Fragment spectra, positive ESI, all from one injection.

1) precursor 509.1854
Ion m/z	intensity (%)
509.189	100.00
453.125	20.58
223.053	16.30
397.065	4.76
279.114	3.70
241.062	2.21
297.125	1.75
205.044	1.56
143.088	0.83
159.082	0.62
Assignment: Likely metal adduct ion. Elutes at 4.7 min.

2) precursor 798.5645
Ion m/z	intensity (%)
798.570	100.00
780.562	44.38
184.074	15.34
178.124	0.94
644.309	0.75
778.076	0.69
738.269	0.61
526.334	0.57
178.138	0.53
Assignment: Best ion formula, uncertain: C44H81NO9P+. A better scan would help confirm this. Elutes at 4.8 min.

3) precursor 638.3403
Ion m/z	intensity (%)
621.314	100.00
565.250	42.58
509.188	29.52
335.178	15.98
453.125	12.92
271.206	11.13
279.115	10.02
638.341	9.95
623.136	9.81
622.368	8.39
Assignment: Best ion formula, uncertain: C33H54NO7P2+. Elutes at 4.8 min.
Peak formulas, by exact mass: 638.341 precursor | 621.314 C33H51O7P2+ | 565.250 C29H43O7P2+ | 509.188 C25H35O7P2+ | 453.125 C21H27O7P2+ | 271.206 C19H27O+
Chance of each structure for C33H50O7P2 [M+NH4]+: CC(C)(C)c1ccc(OP2OCC3(CO2)COP(=O)(Oc2ccc(C(C)(C)C)cc2C(C)(C)C)OC3)c(C(C)(C)C)c1 0.39 | none of these 0.61

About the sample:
Source: Mus musculus
Strain: C57BL/6
Treatment: high-fat diet plus streptozotocin, diet reversed to control
Material: plasma
Time: 24 weeks of age
Project: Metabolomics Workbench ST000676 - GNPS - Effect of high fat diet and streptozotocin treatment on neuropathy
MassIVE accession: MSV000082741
